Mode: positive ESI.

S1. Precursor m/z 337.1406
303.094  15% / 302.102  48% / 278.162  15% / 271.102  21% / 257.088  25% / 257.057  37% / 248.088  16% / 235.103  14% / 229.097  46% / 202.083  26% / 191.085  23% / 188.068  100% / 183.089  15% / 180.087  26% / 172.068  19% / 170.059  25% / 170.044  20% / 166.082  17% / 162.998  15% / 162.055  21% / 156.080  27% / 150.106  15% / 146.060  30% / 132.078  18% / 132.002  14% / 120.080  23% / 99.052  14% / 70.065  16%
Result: Candidate ion formulas, none certain: C16H21N2O6+ (88% of fragment height). Mass differences fit H2O + NH3 to 302.102. Fragments with one fitting formula: 156.080 C11H10N+, 70.065 C4H8N+.

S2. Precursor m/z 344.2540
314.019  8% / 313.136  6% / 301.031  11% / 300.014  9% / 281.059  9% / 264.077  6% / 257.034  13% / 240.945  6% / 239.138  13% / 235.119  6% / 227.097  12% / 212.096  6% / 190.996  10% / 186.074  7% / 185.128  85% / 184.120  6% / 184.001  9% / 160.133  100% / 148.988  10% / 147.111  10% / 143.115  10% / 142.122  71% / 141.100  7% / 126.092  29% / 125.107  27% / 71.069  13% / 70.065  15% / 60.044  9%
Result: Tentative composition C17H34N3O4+.
Peaks:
60.044 C2H6NO+
70.065 C4H8N+
125.107 C7H13N2+
126.092 C7H12NO+
142.122 C8H16NO+
160.133 C8H18NO2+
185.128 C9H17N2O2+

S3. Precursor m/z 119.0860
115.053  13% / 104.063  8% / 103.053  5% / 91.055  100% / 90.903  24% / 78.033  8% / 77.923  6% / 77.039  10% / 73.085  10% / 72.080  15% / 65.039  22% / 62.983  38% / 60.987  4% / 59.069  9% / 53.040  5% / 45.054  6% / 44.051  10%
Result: Tentative composition C9H11+.
Peaks:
53.040 C4H5+ loss of C5H6
65.039 C5H5+ loss of C4H6
77.039 C6H5+ loss of C3H6
91.055 C7H7+ loss of C2H4

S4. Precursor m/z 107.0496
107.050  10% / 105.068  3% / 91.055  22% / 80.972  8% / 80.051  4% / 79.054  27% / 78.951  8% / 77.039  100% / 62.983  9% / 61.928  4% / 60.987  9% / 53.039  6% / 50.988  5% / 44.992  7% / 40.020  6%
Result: Tentative composition C7H7O+. This spectrum alone may not be enough to confirm it.
Peaks:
53.039 C4H5+ loss of C3H2O
77.039 C6H5+ loss of CH2O
79.054 C6H7+ loss of CO
107.050 precursor

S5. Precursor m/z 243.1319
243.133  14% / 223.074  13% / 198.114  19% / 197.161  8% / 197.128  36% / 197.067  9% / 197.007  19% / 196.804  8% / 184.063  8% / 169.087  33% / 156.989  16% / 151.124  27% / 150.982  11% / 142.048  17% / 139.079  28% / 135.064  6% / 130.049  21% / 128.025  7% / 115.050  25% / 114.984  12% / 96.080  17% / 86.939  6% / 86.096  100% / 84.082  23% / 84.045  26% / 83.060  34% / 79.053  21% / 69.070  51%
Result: Fragments with one fitting formula: 96.080 C6H10N+, 86.096 C5H12N+, 84.082 C5H10N+, 69.070 C5H9+.

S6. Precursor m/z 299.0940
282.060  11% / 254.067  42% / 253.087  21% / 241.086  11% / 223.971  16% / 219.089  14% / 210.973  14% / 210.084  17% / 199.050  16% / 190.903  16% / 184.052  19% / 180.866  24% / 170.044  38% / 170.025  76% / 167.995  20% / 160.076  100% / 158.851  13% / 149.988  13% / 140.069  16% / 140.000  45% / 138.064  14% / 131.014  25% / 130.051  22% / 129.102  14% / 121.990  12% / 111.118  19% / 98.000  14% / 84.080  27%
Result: Mass differences fit CH2O2 to 253.087. Fragments with one fitting formula: 84.080 C5H10N+.

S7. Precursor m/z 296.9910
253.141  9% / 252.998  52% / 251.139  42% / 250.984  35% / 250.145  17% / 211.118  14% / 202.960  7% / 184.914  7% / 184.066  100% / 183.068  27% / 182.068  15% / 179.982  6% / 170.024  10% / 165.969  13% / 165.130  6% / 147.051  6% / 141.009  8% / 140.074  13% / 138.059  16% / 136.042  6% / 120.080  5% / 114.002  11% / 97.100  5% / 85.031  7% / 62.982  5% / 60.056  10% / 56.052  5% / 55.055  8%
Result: Mass differences fit CH2O2 to 250.984. Fragments with one fitting formula: 55.055 C4H7+.

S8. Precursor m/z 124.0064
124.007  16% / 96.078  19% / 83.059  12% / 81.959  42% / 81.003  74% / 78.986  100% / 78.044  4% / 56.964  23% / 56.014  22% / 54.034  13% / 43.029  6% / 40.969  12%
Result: Tentative composition C2H6NO3S+. Much of the strong signal is not assigned to this ion.

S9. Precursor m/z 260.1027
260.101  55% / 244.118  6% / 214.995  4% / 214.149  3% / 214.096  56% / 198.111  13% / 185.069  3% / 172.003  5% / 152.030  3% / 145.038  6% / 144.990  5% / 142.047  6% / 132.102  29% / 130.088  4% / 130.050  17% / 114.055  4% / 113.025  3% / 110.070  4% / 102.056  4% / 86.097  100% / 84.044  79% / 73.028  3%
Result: Tentative composition C13H14N3O3+.
Peaks:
84.044 C4H6NO+
114.055 C5H8NO2+
130.050 C5H8NO3+
145.038 C8H5N2O+
214.096 C12H12N3O+ loss of CH2O2
260.101 precursor

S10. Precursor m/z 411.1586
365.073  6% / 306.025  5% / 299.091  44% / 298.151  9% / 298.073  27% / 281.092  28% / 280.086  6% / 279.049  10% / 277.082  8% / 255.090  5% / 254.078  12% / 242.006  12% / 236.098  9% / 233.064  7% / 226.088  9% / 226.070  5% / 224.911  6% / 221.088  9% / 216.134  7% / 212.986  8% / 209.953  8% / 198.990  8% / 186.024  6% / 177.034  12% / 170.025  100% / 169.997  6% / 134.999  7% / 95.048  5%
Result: Candidate ion formulas, none certain: C19H27N2O6S+ (88% of fragment height).

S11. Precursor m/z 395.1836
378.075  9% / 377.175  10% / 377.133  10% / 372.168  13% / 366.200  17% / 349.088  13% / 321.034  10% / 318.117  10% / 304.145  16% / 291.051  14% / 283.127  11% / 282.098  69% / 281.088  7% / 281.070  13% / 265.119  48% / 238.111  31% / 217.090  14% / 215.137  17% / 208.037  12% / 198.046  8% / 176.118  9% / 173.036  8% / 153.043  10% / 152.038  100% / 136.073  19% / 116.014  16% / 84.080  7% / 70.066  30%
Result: Fragments with one fitting formula: 84.080 C5H10N+, 70.066 C4H8N+.

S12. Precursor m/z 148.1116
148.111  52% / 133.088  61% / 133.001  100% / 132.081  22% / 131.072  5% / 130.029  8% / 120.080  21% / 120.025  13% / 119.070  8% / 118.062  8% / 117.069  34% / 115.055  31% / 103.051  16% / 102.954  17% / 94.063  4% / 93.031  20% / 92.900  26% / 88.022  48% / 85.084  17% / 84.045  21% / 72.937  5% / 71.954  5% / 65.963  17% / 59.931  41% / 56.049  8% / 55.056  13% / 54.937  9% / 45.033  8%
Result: Tentative composition C10H14N+. Much of the strong signal is not assigned to this ion.

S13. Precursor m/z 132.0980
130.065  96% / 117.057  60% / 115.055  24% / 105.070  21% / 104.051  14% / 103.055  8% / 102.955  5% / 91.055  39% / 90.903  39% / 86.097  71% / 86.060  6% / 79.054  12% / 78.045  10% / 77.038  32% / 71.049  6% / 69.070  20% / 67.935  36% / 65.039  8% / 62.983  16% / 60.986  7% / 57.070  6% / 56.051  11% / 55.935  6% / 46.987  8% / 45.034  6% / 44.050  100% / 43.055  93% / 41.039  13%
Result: Fragments with one fitting formula: 57.070 C4H9+.

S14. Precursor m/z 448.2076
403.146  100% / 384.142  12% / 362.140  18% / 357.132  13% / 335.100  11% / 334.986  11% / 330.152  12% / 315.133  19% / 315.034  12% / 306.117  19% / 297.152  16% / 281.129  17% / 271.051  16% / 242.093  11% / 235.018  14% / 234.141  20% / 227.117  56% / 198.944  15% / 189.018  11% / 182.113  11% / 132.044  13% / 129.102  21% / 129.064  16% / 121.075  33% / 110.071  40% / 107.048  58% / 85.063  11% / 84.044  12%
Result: Fragments with one fitting formula: 84.044 C4H6NO+.

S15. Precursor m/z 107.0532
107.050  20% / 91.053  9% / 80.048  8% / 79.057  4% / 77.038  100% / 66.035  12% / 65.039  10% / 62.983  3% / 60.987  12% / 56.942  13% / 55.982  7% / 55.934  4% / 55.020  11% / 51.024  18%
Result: Unassigned.

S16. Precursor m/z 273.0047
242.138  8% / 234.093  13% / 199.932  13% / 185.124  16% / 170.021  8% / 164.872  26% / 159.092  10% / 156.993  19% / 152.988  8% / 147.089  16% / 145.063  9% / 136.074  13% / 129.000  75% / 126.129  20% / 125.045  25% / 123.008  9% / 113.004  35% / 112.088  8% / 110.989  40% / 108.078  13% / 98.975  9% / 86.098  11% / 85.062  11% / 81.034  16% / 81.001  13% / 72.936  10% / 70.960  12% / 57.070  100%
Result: Fragments with one fitting formula: 57.070 C4H9+.

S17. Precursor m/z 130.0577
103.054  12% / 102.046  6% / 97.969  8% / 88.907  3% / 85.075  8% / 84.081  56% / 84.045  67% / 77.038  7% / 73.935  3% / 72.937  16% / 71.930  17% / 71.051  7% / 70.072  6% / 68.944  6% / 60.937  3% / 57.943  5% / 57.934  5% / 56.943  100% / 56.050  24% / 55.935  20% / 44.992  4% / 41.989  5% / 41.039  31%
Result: Fragments with one fitting formula: 84.081 C5H10N+, 56.050 C3H6N+.

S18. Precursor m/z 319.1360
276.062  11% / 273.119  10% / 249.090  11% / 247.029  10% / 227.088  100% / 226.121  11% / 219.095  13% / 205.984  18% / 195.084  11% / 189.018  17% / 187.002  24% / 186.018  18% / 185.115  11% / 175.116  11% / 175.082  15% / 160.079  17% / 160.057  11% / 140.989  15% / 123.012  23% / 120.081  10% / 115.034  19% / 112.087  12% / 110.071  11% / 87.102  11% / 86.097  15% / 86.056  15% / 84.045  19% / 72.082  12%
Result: Fragments with one fitting formula: 120.081 C8H10N+, 86.097 C5H12N+, 84.045 C4H6NO+, 72.082 C4H10N+.

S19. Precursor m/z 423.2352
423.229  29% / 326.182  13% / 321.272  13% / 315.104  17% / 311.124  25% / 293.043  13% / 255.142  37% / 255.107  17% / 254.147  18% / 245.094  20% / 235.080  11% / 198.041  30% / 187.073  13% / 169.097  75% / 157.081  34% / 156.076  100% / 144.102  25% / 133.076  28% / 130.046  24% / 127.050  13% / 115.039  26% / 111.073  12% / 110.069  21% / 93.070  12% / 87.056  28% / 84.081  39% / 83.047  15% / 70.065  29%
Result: Fragments with one fitting formula: 115.039 C5H7O3+, 93.070 C7H9+, 87.056 C3H7N2O+, 84.081 C5H10N+, 70.065 C4H8N+.

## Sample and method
Sample origin: Homo sapiens
Mass spectrometer: 6545 Q-TOF LC/MS
Study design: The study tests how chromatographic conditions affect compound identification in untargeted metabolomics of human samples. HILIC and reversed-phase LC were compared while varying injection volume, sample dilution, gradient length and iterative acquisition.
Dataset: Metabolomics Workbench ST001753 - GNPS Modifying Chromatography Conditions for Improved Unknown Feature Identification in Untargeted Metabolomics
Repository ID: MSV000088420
